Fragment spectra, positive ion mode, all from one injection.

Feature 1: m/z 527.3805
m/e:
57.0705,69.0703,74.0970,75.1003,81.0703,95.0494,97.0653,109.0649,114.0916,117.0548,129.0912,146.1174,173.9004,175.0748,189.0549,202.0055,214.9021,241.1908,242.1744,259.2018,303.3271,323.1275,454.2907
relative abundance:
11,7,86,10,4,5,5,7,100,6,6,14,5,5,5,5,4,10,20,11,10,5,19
Ion C27H51N4O6+, likely [M+H]+ of C27H50N4O6; structure open. Likely class: Fatty Acyls. Estimated probability 0.83. RT = 5.5 min.
Peaks: 57.0705 C4H9+; 69.0703 C5H9+; 74.0970 C4H12N+; 81.0703 C6H9+; 95.0494 C6H7O+; 97.0653 C6H9O+; 109.0649 C7H9O+; 114.0916 C6H12NO+; 117.0548 C5H9O3+; 129.0912 C7H13O2+; 146.1174 C7H16NO2+; 189.0549 C11H9O3+; 241.1908 C13H25N2O2+; 259.2018 C13H27N2O3+

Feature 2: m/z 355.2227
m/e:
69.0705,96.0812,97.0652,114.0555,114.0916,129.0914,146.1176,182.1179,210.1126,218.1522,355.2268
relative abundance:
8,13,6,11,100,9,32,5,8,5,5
Ion C18H31N2O5+, likely [M+H]+ of C18H30N2O5; structure open. Estimated probability 0.87. RT = 5.7 min.
Peaks: 69.0705 C5H9+; 96.0812 C6H10N+; 97.0652 C6H9O+; 114.0555 C5H8NO2+; 114.0916 C6H12NO+; 129.0914 C7H13O2+; 146.1176 C7H16NO2+; 182.1179 C10H16NO2+; 210.1126 C11H16NO3+; 355.2268 C18H31N2O5+ (precursor)
Candidates for C18H30N2O5 [M+H]+, with the chance of each: COC(=O)CCCCCNC(=O)CCCCCN1C(=O)CC(C)C1=O (in silico), p=11%; other, p=89%

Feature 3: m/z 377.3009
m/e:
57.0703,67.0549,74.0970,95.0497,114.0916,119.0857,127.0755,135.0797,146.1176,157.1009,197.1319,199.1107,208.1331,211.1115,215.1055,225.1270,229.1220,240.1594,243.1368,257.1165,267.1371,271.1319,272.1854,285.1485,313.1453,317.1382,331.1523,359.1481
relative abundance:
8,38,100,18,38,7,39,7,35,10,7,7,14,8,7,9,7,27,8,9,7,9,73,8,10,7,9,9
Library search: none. No formula scored well. Small ions: 146.1176 C7H16NO2+, 127.0755 C7H11O2+, 119.0857 C9H11+, 114.0916 C6H12NO+, 95.0497 C6H7O+, 74.0970 C4H12N+, 57.0703 C4H9+. RT = 5.5 min

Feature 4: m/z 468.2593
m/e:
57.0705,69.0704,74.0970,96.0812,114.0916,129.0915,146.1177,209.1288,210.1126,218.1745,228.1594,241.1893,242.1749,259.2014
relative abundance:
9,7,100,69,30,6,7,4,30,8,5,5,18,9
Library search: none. No formula scored well. Small ions: 146.1177 C7H16NO2+, 129.0915 C7H13O2+, 114.0916 C6H12NO+, 96.0812 C6H10N+, 74.0970 C4H12N+, 69.0704 C5H9+, 57.0705 C4H9+. RT = 5.6 min

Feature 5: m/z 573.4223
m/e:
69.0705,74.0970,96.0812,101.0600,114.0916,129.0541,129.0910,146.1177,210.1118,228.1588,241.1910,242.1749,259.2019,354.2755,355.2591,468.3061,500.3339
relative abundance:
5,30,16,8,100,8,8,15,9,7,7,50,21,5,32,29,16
Ion C29H57N4O7+, likely [M+NH4]+ of C29H53N3O7; structure open. Estimated probability 0.87. RT = 5.6 min.
Peaks: 69.0705 C5H9+; 74.0970 C4H12N+; 96.0812 C6H10N+; 101.0600 C5H9O2+; 114.0916 C6H12NO+; 129.0541 C6H9O3+; 129.0910 C7H13O2+; 146.1177 C7H16NO2+; 241.1910 C13H25N2O2+; 259.2019 C13H27N2O3+; 354.2755 C19H36N3O3+; 500.3339 C25H46N3O7+ (C4H11N lost)
Candidates for C29H53N3O7 [M+NH4]+, with the chance of each: COC(=O)CCCCCNC(=O)CCCCCNC(=O)CCCCCNC(=O)CCCCC(=O)OC(C)(C)C (in silico), p=14%; other, p=86%

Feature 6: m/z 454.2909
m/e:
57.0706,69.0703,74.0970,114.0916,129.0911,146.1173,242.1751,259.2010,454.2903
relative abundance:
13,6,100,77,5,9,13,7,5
Ion C23H40N3O6+, likely [M+H]+ of C23H39N3O6; structure open. Estimated probability 0.70. RT = 5.5 min.
Peaks: 57.0706 C4H9+; 69.0703 C5H9+; 74.0970 C4H12N+; 114.0916 C6H12NO+; 129.0911 C7H13O2+; 146.1173 C7H16NO2+; 242.1751 C13H24NO3+; 454.2903 C23H40N3O6+ (precursor)
Candidates for C23H39N3O6 [M+H]+, with the chance of each: COC(=O)CCCCCNC(=O)CCCCCNC(=O)CCCCCN1C(=O)CCC1=O (in silico), p=11%; other, p=89%

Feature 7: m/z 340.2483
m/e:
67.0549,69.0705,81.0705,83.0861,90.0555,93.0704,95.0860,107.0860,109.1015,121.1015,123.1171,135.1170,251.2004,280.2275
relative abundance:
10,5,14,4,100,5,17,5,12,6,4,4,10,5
A weak lead: FA 16:2;O amide of alanine, C19H33NO4, [M+H]+. Estimated probability 0.67. RT = 5.4 min.
Peaks: 67.0549 C5H7+; 69.0705 C5H9+; 81.0705 C6H9+; 83.0861 C6H11+; 90.0555 C3H8NO2+; 93.0704 C7H9+; 95.0860 C7H11+; 107.0860 C8H11+; 109.1015 C8H13+; 121.1015 C9H13+; 123.1171 C9H15+; 135.1170 C10H15+; 251.2004 C16H27O2+ (C3H7NO2 lost); 280.2275 C17H30NO2+ (C2H4O2 lost)

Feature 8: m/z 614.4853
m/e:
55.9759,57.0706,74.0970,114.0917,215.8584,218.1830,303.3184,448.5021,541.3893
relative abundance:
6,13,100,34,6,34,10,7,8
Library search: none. No formula scored well. Small ions: 114.0917 C6H12NO+, 74.0970 C4H12N+. RT = 5.5 min

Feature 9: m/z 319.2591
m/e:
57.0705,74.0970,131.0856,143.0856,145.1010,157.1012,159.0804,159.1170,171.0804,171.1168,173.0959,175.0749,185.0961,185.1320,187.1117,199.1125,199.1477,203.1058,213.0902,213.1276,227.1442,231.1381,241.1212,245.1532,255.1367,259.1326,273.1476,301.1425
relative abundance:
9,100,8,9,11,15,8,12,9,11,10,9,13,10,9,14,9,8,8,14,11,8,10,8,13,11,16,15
Tentative composition C16H35N2O4+. Estimated probability 0.56. RT = 5.6 min.
Peaks: 57.0705 C4H9+; 74.0970 C4H12N+; 131.0856 C10H11+; 143.0856 C11H11+; 145.1010 C11H13+; 157.1012 C12H13+; 159.0804 C11H11O+; 159.1170 C12H15+; 171.1168 C13H15+; 173.0959 C12H13O+

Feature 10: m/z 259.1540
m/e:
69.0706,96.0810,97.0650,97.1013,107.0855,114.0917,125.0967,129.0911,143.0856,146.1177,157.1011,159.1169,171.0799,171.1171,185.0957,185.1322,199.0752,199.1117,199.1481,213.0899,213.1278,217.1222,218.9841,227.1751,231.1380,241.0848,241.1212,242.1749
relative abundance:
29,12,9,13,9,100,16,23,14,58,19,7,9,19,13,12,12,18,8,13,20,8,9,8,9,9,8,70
Composition C13H23O5+; not identified further. A better scan would help confirm this. Much of the strong signal is not assigned to this ion. RT = 5.7 min

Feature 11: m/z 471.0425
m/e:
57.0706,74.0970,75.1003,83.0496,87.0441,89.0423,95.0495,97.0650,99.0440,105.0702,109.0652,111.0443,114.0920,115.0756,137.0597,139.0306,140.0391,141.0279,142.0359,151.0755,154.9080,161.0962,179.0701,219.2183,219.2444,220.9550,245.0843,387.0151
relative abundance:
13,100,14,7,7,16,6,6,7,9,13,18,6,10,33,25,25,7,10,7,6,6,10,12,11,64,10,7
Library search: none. No formula scored well. Small ions: 161.0962 C11H13O+, 115.0756 C6H11O2+, 114.0920 C6H12NO+, 111.0443 C6H7O2+, 109.0652 C7H9O+, 105.0702 C8H9+, 99.0440 C5H7O2+, 97.0650 C6H9O+, 95.0495 C6H7O+, 87.0441 C4H7O2+, 83.0496 C5H7O+, 74.0970 C4H12N+. RT = 5.5 min

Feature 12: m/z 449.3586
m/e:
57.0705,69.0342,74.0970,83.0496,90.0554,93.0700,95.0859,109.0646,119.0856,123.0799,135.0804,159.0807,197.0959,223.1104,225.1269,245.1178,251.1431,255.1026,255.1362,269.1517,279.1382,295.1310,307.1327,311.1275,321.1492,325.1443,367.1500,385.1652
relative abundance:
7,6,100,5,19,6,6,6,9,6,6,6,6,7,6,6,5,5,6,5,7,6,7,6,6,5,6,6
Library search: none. Tentative formulas, best first: C23H49N2O6+, score 0.19. Small ions: 135.0804 C9H11O+, 119.0856 C9H11+, 95.0859 C7H11+, 93.0700 C7H9+, 90.0554 C3H8NO2+, 83.0496 C5H7O+, 74.0970 C4H12N+. RT = 5.6 min

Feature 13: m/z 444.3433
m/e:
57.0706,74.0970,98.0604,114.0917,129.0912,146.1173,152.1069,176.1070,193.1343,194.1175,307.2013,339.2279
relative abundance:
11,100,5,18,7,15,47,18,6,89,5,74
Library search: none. No formula scored well. Small ions: 129.0912 C7H13O2+, 114.0917 C6H12NO+, 74.0970 C4H12N+. RT = 5.6 min

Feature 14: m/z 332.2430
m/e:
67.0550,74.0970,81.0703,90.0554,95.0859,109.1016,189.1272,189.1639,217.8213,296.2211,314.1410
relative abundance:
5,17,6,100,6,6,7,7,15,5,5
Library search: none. Tentative formulas, best first: C17H34NO5+, score 0.39. Small ions: 109.1016 C8H13+, 95.0859 C7H11+, 90.0554 C3H8NO2+, 81.0703 C6H9+, 74.0970 C4H12N+. RT = 5.5 min

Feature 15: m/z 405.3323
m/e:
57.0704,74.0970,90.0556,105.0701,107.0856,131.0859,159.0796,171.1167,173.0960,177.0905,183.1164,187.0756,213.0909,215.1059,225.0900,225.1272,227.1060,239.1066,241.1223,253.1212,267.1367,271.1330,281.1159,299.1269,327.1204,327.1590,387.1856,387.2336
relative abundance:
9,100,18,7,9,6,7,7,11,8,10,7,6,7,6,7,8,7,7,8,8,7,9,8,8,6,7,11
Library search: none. Tentative formulas, best first: C21H45N2O5+, score 0.25. Small ions: 131.0859 C10H11+, 107.0856 C8H11+, 105.0701 C8H9+, 90.0556 C3H8NO2+, 74.0970 C4H12N+, 57.0704 C4H9+. RT = 5.6 min

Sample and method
Source given for the study: environmental samples
Instrument: Q Exactive
Preparation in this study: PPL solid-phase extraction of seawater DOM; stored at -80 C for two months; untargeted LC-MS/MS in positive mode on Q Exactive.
Setting: CTD cast seawater
Material: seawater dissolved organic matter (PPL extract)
Method: LC-MS/MS positive mode, Q Exactive
Project: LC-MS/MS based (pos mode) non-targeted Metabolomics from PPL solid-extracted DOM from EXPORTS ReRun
Tags: dom, EXPORTS, Marine Metabolomics
